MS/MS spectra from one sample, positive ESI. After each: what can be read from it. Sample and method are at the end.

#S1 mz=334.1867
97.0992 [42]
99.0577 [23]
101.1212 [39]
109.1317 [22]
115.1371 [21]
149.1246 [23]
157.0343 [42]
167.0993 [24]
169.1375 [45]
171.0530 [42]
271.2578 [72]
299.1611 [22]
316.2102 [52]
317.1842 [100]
Composition C15H28NO7+; not identified further. This scan alone may not settle the call. Some main peaks are unassigned, so the spectrum may be mixed. RT = 236 s

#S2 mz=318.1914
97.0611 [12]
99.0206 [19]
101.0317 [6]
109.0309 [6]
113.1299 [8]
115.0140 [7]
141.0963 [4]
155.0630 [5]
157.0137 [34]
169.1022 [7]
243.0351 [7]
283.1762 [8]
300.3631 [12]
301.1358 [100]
Composition C15H28NO6+; not identified further. This scan alone may not settle the call. Some main peaks are unassigned, so the spectrum may be mixed. RT = 236 s

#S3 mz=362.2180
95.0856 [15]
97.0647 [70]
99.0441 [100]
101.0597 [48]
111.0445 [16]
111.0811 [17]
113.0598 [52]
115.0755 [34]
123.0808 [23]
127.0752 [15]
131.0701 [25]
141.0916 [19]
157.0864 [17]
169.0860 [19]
Likely formula C17H28O7 ([M+NH4]+, ion C17H32NO7+). RT = 236 s.
Peak formulas, by exact mass: 169.0860 C9H13O3+ | 157.0864 C8H13O3+ | 141.0916 C8H13O2+ | 131.0701 C6H11O3+ | 127.0752 C7H11O2+ | 123.0808 C8H11O+ | 115.0755 C6H11O2+ | 113.0598 C6H9O2+ | 111.0811 C7H11O+ | 111.0445 C6H7O2+ | 101.0597 C5H9O2+ | 99.0441 C5H7O2+ | 97.0647 C6H9O+ | 95.0856 C7H11+

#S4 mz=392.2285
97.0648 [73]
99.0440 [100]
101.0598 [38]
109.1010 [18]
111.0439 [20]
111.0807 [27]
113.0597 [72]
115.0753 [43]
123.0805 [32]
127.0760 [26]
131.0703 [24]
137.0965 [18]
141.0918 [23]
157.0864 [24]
Ion formula probably C18H34NO8+. RT = 237 s.
Peak formulas, by exact mass: 157.0864 C8H13O3+ | 141.0918 C8H13O2+ | 137.0965 C9H13O+ | 131.0703 C6H11O3+ | 127.0760 C7H11O2+ | 123.0805 C8H11O+ | 115.0753 C6H11O2+ | 113.0597 C6H9O2+ | 111.0807 C7H11O+ | 111.0439 C6H7O2+ | 109.1010 C8H13+ | 101.0598 C5H9O2+ | 99.0440 C5H7O2+ | 97.0648 C6H9O+

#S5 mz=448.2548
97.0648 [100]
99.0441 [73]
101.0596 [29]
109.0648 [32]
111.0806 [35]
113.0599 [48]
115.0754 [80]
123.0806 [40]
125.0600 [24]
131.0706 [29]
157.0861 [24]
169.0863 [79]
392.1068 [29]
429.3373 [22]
Ion formula probably C21H38NO9+. RT = 240 s.
Peak formulas, by exact mass: 169.0863 C9H13O3+ | 157.0861 C8H13O3+ | 131.0706 C6H11O3+ | 125.0600 C7H9O2+ | 123.0806 C8H11O+ | 115.0754 C6H11O2+ | 113.0599 C6H9O2+ | 111.0806 C7H11O+ | 109.0648 C7H9O+ | 101.0596 C5H9O2+ | 99.0441 C5H7O2+ | 97.0648 C6H9O+

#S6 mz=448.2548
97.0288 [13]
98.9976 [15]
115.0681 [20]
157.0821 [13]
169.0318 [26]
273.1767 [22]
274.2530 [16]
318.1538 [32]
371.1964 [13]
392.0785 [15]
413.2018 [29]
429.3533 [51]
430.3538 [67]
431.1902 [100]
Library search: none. No formula scored well. Fragments with one fitting formula: 97.0288 C5H5O2+. RT = 240 s

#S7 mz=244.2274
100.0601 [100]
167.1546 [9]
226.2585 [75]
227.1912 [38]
Ion formula probably C14H30NO2+. This scan alone may not settle the call. Some main peaks are unassigned, so the spectrum may be mixed. RT = 242 s

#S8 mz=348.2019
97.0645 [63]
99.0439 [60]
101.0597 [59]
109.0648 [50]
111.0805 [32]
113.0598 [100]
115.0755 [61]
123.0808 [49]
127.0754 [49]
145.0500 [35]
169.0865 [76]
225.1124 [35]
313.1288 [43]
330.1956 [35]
Likely formula C16H26O7 ([M+NH4]+, ion C16H30NO7+). RT = 242 s.
Peak formulas, by exact mass: 169.0865 C9H13O3+ | 145.0500 C6H9O4+ | 127.0754 C7H11O2+ | 123.0808 C8H11O+ | 115.0755 C6H11O2+ | 113.0598 C6H9O2+ | 111.0805 C7H11O+ | 109.0648 C7H9O+ | 101.0597 C5H9O2+ | 99.0439 C5H7O2+ | 97.0645 C6H9O+

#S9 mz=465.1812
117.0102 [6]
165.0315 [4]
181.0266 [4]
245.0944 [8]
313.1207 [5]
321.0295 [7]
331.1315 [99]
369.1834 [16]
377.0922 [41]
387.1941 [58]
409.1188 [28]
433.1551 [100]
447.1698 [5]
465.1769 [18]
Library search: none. Tentative formulas, best first: C20H35O8P2+ 0.52. The first would be C20H34O8P2 as [M+H]+. Assuming C20H35O8P2+: peaks explained: 447.1698 C20H33O7P2+, 433.1551 C19H31O7P2+, 409.1188 C16H27O8P2+, 377.0922 C15H23O7P2+, 369.1834 C19H30O5P+, 321.0295 C11H15O7P2+, 313.1207 C15H22O5P+, 245.0944 C11H18O4P+, 181.0266 C5H10O5P+, 165.0315 C5H10O4P+. Precursor loses CH4O to 433.1551, C4H8 to 409.1188. RT = 243 s

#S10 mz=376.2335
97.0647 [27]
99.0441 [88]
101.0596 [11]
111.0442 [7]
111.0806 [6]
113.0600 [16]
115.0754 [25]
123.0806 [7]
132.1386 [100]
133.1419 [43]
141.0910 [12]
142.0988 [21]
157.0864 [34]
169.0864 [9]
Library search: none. No formula scored well. Fragments with one fitting formula: 157.0864 C8H13O3+, 132.1386 C7H18NO+, 123.0806 C8H11O+, 115.0754 C6H11O2+, 113.0600 C6H9O2+, 111.0806 C7H11O+, 111.0442 C6H7O2+, 99.0441 C5H7O2+. RT = 244 s

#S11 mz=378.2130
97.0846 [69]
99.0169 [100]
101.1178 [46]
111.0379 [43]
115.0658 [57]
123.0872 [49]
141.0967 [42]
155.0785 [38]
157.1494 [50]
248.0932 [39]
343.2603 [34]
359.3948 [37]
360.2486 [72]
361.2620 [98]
Ion formula probably C17H32NO8+. This scan alone may not settle the call. Some main peaks are unassigned, so the spectrum may be mixed. RT = 246 s

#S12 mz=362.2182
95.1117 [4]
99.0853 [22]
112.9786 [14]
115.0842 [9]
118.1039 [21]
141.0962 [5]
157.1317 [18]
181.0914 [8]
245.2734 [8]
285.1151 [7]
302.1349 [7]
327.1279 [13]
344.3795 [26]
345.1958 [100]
Composition C17H32NO7+; not identified further. This scan alone may not settle the call. Some main peaks are unassigned, so the spectrum may be mixed. RT = 247 s

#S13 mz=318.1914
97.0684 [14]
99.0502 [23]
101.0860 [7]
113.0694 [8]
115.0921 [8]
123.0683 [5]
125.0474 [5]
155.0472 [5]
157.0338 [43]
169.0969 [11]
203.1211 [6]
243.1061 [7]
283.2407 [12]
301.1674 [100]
Composition C15H28NO6+; not identified further. This scan alone may not settle the call. Some main peaks are unassigned, so the spectrum may be mixed. RT = 248 s

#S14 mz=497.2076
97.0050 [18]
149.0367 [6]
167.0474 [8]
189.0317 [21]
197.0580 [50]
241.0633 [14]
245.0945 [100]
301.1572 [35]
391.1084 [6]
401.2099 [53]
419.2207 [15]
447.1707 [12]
Ion formula probably C21H39O9P2+. RT = 249 s.
Peak formulas, by exact mass: 447.1707 C20H33O7P2+ loss of CH6O2 | 401.2099 C20H34O6P+ loss of CH5O3P | 301.1572 C15H26O4P+ | 245.0945 C11H18O4P+ | 241.0633 C11H14O4P+ | 197.0580 C6H14O5P+ | 189.0317 C7H10O4P+ | 167.0474 C5H12O4P+ | 149.0367 C5H10O3P+ | 97.0050 CH6O3P+

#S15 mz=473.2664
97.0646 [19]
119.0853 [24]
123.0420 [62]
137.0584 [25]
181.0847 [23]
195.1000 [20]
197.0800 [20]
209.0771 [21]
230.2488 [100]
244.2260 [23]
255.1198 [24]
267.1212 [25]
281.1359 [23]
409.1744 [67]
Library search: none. No formula scored well. Fragments with one fitting formula: 119.0853 C9H11+. RT = 250 s

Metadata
Organism or sample type: Homo sapiens
Acquired on: LTQ Velos ETD
This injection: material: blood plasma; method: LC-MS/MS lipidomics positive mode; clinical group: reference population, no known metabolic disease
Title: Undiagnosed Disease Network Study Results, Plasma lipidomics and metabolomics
